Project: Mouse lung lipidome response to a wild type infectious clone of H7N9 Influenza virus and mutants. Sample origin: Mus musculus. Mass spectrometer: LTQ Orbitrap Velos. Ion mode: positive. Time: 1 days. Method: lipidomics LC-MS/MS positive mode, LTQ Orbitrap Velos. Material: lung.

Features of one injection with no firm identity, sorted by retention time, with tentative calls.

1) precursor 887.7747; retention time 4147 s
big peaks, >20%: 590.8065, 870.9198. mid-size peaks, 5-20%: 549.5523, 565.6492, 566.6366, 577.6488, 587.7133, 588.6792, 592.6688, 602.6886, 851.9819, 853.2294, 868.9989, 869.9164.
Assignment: Tentative composition C55H103N2O6+. This ion alone may not settle the call. Some main peaks are unassigned, so the spectrum may be mixed.

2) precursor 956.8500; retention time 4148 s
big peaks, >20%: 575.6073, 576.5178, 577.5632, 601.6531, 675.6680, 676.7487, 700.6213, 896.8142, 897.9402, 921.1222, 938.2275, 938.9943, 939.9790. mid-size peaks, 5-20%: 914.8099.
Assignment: Tentative composition C61H112NO6+. The selected precursor is its M+2 isotope peak.

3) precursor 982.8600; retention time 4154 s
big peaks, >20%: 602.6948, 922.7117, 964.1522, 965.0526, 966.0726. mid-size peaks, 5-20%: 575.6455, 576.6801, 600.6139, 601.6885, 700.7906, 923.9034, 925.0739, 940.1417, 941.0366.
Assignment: Tentative composition C63H114NO6+. The selected precursor is its M+2 isotope peak.

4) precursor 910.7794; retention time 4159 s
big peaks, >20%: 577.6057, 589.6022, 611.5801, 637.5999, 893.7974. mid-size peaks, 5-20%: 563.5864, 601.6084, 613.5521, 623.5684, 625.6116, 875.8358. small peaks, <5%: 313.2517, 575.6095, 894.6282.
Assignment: Tentative composition C58H104NO6+.

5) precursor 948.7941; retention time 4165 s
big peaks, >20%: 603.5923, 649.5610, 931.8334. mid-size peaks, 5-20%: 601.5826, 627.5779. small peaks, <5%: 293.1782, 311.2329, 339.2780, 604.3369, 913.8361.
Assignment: Tentative composition C61H106NO6+. A better scan would help confirm this.

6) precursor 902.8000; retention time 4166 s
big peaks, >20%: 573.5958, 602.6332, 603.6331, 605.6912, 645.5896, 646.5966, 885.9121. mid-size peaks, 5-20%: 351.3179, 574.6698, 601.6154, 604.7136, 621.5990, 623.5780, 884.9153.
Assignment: Tentative composition C57H106NO6+. The selected precursor is its M+2 isotope peak.

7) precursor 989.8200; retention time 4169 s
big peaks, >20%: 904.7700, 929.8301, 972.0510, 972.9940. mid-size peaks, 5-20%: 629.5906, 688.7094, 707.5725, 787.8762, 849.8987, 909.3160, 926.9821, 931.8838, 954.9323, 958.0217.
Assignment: Tentative composition C63H109N2O6+. This ion alone may not settle the call.

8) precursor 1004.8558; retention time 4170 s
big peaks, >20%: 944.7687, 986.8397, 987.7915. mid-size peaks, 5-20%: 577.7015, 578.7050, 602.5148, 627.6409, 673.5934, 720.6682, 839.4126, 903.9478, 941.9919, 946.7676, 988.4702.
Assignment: Tentative composition C65H114NO6+.

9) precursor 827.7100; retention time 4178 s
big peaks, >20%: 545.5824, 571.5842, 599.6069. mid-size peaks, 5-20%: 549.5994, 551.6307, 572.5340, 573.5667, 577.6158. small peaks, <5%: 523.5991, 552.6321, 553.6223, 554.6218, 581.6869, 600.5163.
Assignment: Composition C51H96NaO6+; not identified further. A better scan would help confirm this.

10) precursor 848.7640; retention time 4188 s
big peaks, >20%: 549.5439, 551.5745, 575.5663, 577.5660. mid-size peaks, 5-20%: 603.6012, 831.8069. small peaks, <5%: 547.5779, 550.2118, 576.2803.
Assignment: Composition C53H102NO6+; not identified further. A better scan would help confirm this.

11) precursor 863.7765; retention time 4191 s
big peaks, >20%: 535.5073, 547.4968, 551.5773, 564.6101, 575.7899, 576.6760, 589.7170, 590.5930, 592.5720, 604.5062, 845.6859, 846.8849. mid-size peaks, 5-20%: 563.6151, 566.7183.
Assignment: Tentative composition C53H103N2O6+. This ion alone may not settle the call.

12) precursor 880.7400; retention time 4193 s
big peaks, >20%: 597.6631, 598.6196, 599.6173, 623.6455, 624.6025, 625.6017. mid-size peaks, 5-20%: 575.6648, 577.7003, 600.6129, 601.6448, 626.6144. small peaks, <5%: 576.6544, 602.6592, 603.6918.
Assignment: Tentative composition C55H100NaO6+. The selected precursor is its M+1 isotope peak.

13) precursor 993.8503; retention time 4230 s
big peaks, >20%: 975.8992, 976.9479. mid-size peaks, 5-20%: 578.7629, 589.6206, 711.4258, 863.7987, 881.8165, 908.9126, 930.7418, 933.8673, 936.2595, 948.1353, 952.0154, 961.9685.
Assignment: Tentative composition C63H113N2O6+. This ion alone may not settle the call.

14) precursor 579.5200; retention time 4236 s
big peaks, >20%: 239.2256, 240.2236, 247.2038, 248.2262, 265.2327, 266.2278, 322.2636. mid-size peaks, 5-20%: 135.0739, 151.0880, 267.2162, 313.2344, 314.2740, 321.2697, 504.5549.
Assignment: Not annotated.

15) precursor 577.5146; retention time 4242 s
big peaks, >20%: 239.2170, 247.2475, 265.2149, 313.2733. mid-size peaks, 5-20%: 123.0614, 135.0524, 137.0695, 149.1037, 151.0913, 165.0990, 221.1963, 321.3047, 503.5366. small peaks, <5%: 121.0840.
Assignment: Tentative composition C37H69O4+.

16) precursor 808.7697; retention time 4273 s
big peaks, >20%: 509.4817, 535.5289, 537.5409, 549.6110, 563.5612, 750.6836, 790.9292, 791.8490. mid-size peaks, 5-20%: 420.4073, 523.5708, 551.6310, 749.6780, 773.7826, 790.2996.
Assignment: Tentative composition C51H102NO5+.

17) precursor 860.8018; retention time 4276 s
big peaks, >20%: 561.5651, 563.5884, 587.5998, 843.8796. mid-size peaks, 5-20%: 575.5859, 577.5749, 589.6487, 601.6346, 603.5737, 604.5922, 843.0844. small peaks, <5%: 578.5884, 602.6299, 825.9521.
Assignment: Tentative composition C55H106NO5+. A better scan would help confirm this.

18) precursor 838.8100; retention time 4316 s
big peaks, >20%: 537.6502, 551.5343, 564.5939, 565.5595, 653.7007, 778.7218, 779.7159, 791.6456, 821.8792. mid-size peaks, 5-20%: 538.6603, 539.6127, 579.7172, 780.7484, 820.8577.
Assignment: Tentative composition C53H106NO5+. The selected precursor is its M+2 isotope peak.

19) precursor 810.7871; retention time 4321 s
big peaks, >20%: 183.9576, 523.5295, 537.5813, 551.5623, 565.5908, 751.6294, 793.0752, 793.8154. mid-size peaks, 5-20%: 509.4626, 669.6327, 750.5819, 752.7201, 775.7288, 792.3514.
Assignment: Tentative composition C51H104NO5+.

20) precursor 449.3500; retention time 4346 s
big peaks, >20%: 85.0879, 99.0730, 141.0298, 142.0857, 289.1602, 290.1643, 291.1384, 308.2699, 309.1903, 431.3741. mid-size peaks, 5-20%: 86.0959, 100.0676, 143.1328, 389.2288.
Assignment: Small ions: 142.0857 C7H12NO2+, 86.0959 C5H12N+.

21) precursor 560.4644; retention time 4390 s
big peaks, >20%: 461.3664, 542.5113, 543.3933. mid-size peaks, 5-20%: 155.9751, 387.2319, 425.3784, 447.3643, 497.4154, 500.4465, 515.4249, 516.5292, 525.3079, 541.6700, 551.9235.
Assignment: Composition C35H62NO4+; not identified further. A better scan would help confirm this.

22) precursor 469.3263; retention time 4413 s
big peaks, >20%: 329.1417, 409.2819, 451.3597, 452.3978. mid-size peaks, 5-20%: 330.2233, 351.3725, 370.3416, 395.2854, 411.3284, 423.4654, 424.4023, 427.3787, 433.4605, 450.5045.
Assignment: Tentative composition C28H46NaO4+. This ion alone may not settle the call.

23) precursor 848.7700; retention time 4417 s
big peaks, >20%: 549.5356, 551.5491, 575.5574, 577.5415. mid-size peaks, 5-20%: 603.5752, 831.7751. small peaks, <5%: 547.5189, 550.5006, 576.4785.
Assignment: Tentative composition C53H102NO6+. A better scan would help confirm this.

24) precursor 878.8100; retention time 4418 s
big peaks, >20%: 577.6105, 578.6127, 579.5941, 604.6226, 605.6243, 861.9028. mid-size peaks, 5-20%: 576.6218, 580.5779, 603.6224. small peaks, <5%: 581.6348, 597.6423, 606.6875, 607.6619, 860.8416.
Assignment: Tentative composition C55H108NO6+. A better scan would help confirm this.

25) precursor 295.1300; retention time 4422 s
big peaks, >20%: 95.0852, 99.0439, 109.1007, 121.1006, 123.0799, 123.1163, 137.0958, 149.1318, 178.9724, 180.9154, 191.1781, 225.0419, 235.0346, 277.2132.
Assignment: Small ions: 149.1318 C11H17+, 137.0958 C9H13O+, 123.1163 C9H15+, 123.0799 C8H11O+, 109.1007 C8H13+.

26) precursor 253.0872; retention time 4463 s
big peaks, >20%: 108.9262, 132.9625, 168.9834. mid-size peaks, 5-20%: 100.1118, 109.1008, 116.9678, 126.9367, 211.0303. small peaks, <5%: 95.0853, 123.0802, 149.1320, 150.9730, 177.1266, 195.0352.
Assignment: Small ions: 109.1008 C8H13+.

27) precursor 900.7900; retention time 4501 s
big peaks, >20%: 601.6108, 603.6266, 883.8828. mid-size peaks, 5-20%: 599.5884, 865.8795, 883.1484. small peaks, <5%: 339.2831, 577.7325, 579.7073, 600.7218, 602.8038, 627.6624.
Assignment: Tentative composition C57H104NO6+. The selected precursor is its M+2 isotope peak.

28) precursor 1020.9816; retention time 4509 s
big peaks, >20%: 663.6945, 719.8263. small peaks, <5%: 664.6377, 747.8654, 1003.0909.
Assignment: Tentative composition C65H130NO6+.

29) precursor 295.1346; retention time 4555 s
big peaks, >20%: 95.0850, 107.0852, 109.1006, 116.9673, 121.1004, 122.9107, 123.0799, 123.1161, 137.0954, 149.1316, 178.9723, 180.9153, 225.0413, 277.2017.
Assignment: Small ions: 149.1316 C11H17+, 123.1161 C9H15+, 123.0799 C8H11O+, 109.1006 C8H13+, 95.0850 C7H11+.
